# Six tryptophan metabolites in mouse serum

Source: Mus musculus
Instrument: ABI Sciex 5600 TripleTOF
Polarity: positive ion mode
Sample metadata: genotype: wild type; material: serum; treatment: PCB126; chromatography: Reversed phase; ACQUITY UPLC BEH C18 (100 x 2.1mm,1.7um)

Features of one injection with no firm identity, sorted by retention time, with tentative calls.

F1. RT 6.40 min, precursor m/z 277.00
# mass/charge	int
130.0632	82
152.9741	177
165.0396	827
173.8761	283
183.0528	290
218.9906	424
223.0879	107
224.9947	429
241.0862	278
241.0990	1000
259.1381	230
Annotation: Likely inorganic or metal-containing ion. This scan alone may not settle the call.

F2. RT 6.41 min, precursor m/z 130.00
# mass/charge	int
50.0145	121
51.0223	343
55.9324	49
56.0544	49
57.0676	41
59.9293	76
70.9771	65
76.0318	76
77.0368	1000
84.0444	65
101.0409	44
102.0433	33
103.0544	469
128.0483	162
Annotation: Likely inorganic or metal-containing ion. This scan alone may not settle the call.

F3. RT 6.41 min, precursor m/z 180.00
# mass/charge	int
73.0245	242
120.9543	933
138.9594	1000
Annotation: Likely inorganic or metal-containing ion. This scan alone may not settle the call.

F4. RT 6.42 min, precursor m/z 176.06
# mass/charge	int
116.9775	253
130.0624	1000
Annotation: Likely inorganic or metal-containing ion. This scan alone may not settle the call.

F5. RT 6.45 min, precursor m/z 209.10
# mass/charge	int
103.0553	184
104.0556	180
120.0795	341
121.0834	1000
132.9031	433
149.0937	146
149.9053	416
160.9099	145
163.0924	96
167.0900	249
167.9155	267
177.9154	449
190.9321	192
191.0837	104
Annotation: Likely inorganic or metal-containing ion. This scan alone may not settle the call.

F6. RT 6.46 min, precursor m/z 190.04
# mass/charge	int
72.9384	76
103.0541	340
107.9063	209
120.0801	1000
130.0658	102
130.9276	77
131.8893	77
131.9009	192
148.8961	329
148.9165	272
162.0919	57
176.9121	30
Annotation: Likely inorganic or metal-containing ion. This scan alone may not settle the call.

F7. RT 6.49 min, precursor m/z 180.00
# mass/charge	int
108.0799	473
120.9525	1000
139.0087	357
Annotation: Likely inorganic or metal-containing ion. This scan alone may not settle the call.

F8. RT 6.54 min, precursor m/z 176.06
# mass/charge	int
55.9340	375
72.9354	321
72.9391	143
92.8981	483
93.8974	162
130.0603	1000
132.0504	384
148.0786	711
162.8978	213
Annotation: Likely inorganic or metal-containing ion. This scan alone may not settle the call.

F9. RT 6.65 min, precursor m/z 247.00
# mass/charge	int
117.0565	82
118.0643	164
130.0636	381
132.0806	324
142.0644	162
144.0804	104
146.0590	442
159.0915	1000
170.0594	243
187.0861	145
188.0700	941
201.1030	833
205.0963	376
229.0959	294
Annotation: No confident match or formula. The spectrum may be mixed.

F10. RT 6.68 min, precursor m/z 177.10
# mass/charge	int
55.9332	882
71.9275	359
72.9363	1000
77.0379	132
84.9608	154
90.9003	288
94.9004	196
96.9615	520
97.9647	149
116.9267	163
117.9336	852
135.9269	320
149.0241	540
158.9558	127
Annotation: Likely inorganic or metal-containing ion. This scan alone may not settle the call.

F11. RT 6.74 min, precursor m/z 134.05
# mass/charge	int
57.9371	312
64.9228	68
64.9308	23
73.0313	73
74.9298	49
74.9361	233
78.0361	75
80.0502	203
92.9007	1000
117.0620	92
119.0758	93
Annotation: Likely inorganic or metal-containing ion. This scan alone may not settle the call.

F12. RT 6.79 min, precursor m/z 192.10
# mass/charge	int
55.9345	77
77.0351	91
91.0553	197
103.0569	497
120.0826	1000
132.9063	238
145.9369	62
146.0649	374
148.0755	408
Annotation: Likely inorganic or metal-containing ion. This scan alone may not settle the call.

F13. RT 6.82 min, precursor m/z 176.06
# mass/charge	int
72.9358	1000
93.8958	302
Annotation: Likely inorganic or metal-containing ion. This scan alone may not settle the call.

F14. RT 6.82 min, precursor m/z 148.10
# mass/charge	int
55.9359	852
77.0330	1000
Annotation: Likely inorganic or metal-containing ion. This scan alone may not settle the call.

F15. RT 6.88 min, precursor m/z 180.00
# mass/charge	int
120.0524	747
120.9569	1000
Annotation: Likely inorganic or metal-containing ion. This scan alone may not settle the call.
